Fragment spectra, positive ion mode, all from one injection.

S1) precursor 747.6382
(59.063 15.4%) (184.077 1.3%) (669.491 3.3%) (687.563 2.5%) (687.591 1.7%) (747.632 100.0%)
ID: Best ion formula, uncertain: C42H88N2O6P+. This scan alone may not settle the call. It comes off at 9.2 min.

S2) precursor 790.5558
(184.073 100.0%)[C5H15NO4P+] (185.078 3.2%) (186.077 4.9%) (397.317 2.0%) (605.541 15.1%) (605.568 12.1%) (607.505 2.5%) (686.636 21.8%) (690.478 2.6%) (702.456 5.9%) (730.446 3.6%) (747.491 7.6%) (754.537 7.5%)[C42H77NO8P+ (2 H2O lost)] (756.552 67.4%) (770.118 5.6%) (772.547 85.2%)[C42H79NO9P+ (H2O lost)] (772.602 2.8%) (788.037 2.8%)
ID: Best ion formula, uncertain: C42H81NO10P+. Confidence 0.69. It comes off at 9.1 min.

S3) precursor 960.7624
(279.209 0.7%) (339.292 1.4%) (575.501 1.4%)[C37H67O4+] (599.510 0.8%) (601.508 2.8%) (601.531 2.3%)[C43H69O+] (615.498 2.8%)[C39H67O5+] (625.520 1.0%) (625.551 1.0%) (627.541 0.6%) (639.504 0.8%) (643.491 0.8%) (647.498 2.0%) (649.518 26.7%)[C43H69O4+] (649.557 0.9%) (651.528 4.6%) (661.485 1.5%)[C43H65O5+] (673.510 1.5%) (766.581 1.4%) (828.699 1.2%)[C59H90NO+] (858.698 2.2%)[C56H92NO5+] (900.447 1.0%) (900.708 0.7%) (900.747 1.4%)[C59H98NO5+ (C2H4O2 lost)] (900.792 0.7%) (925.722 2.1%) (925.782 5.6%) (925.847 1.3%) (943.734 13.5%)[C61H99O7+ (NH3 lost)] (943.793 2.7%) (960.766 100.0%)[C61H102NO7+ (precursor)]
ID: Best ion formula, uncertain: C61H102NO7+. Another ion of the same compound would help confirm this. Confidence 0.60. It comes off at 9.7 min.

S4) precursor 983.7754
(59.065 4.0%) (59.072 1.4%) (195.040 0.7%) (645.480 0.6%) (788.608 2.7%)[C50H80N2O5+•] (789.621 16.6%) (898.698 18.4%)[C58H92NO6+ (C5H11N lost)] (923.704 7.7%)[C60H93NO6+•] (923.736 5.6%)[C61H97NO5+•] (925.709 10.7%)[C59H93N2O6+ (C4H10 lost)] (925.734 2.5%) (980.531 1.5%) (980.606 3.0%) (980.664 1.5%) (983.786 100.0%)[C63H103N2O6+ (precursor)]
ID: Best ion formula, uncertain: C63H103N2O6+. Another ion of the same compound would help confirm this. Confidence 0.80. It comes off at 9.8 min.

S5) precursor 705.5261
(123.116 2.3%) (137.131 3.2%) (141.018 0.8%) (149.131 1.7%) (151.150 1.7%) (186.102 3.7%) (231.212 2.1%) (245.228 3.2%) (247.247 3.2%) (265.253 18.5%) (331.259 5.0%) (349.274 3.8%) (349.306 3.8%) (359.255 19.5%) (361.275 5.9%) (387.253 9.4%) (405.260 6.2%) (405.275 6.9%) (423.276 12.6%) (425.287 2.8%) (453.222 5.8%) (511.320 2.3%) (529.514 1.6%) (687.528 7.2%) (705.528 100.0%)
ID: Best ion formula, uncertain: C42H73O8+. This scan alone may not settle the call. It comes off at 9.6 min.

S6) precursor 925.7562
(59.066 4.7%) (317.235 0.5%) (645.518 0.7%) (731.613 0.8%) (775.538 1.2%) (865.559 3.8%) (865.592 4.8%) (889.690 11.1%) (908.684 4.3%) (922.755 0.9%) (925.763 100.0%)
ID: Ion formula C57H101N2O7+; adduct and structure open. Another ion of the same compound would help confirm this. It comes off at 9.6 min.

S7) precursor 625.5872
(121.102 1.3%)[C9H13+] (133.106 1.0%) (135.117 0.7%) (147.115 0.7%) (149.137 1.1%) (161.133 4.6%)[C12H17+] (187.148 1.2%)[C14H19+] (195.035 3.6%) (201.166 1.7%) (203.178 1.3%)[C15H23+] (215.180 1.8%)[C16H23+] (257.224 1.9%) (269.221 2.0%) (369.351 18.2%)[C27H45+] (471.415 1.1%) (547.279 2.8%) (625.590 100.0%)[C43H77O2+ (precursor)]
ID: Tentatively Cholesteryl palmitate, CCCCCCCCCCCCCCCC(=O)OC1CCC2(C)C(=CCC3C2CCC2(C)C(C(C)CCCC(C)C)CCC32)C1 or a related isomer (C43H76O2, [M+H]+). Confidence 0.58. It comes off at 9.2 min.
Chance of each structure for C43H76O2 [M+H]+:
- Cholesteryl palmitate, CCCCCCCCCCCCCCCC(=O)OC1CCC2(C)C(=CCC3C2CCC2(C)C(C(C)CCCC(C)C)CCC32)C1 34%
- other 66%

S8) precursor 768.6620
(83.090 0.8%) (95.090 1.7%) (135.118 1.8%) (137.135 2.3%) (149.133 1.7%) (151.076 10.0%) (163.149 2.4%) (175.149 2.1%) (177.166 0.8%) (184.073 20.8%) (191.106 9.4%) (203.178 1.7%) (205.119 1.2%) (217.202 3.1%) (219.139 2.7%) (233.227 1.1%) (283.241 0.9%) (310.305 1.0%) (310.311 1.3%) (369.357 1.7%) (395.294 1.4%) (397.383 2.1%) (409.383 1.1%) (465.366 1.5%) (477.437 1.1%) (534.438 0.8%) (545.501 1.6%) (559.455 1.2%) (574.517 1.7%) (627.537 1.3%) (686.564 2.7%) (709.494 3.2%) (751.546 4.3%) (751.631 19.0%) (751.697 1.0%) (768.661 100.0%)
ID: Fragments with one fitting formula: 163.149 C12H19+, 149.133 C11H17+, 135.118 C10H15+. It comes off at 9.5 min.

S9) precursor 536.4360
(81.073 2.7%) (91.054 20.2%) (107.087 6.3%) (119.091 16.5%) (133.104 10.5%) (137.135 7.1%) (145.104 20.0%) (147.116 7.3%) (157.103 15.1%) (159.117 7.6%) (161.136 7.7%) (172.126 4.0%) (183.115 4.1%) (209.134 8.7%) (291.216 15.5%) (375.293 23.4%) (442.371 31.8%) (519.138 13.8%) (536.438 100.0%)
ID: Fragments with one fitting formula: 159.117 C12H15+, 91.054 C7H7+. It comes off at 9.4 min.

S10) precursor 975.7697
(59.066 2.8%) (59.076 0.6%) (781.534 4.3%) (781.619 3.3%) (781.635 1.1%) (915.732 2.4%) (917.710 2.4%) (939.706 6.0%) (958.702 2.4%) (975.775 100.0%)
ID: Best ion formula, uncertain: C61H103N2O7+. Another ion of the same compound would help confirm this. It comes off at 9.6 min.

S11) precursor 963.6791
(59.065 0.9%) (161.132 0.8%)[C12H17+] (347.205 0.9%) (468.349 0.7%) (616.496 3.4%)[C41H69KO+•] (625.512 2.7%)[C43H70K+] (626.509 3.1%)[C44H66O2+•] (627.539 1.5%)[C41H71O4+] (643.527 1.6%) (648.496 0.8%) (649.517 6.4%) (650.523 10.3%) (651.533 9.0%) (652.491 1.2%) (652.538 16.4%) (659.405 0.6%) (663.497 1.6%) (685.417 1.6%) (903.609 6.0%) (928.799 1.4%) (946.767 6.4%) (960.610 1.9%) (963.682 100.0%)[C61H96KO6+ (precursor)]
ID: Best ion formula, uncertain: C61H96KO6+. It comes off at 9.8 min.

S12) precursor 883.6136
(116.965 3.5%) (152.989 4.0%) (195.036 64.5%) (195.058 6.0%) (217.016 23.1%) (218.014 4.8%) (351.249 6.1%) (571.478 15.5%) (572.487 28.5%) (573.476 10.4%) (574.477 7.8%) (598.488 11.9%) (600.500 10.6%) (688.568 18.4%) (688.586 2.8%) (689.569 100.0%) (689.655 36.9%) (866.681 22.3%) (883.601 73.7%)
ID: Best ion formula, uncertain: C55H88KO6+. Another ion of the same compound would help confirm this. It comes off at 9.2 min.

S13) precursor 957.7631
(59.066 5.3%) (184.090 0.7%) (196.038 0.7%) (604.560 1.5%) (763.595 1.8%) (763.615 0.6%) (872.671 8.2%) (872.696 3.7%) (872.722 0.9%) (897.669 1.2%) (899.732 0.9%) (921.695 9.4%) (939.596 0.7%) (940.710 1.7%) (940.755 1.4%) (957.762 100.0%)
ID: Best ion formula, uncertain: C61H101N2O6+. Another ion of the same compound would help confirm this. It comes off at 9.7 min.

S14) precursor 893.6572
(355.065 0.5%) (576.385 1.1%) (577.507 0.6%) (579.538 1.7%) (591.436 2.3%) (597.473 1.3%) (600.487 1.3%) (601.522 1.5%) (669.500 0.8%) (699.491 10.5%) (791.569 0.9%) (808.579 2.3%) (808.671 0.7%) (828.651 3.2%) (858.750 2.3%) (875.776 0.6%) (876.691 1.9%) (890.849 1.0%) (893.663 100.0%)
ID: Best ion formula, uncertain: C57H90NaO6+. Another ion of the same compound would help confirm this. It comes off at 9.5 min.

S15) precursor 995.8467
(184.073 14.0%)[C5H15NO4P+] (195.036 1.8%) (547.487 0.5%) (587.508 0.6%) (713.597 1.4%)[C41H82N2O5P+] (801.648 0.6%)[C45H90N2O7P+] (845.539 2.1%) (905.634 0.6%) (913.694 0.7%) (935.557 0.5%) (935.642 0.9%) (992.659 0.7%) (992.703 0.7%) (995.847 100.0%)[C59H116N2O7P+ (precursor)]
ID: Tentatively CCCCCCCCC=CCCCCCCCCCCCC(=O)NC(COP(=O)(O)OCC[N+](C)(C)C)C(C=CCCCCCCCCCCCCC)OC(=O)CCCCCCCCCCCCC or a related isomer (C59H116N2O7P, [M]+). Confidence 0.51. It comes off at 9.4 min.

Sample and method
Organism listed for the study: Homo sapiens/Rattus norvegicus
Method: QTOF positive mode
Study: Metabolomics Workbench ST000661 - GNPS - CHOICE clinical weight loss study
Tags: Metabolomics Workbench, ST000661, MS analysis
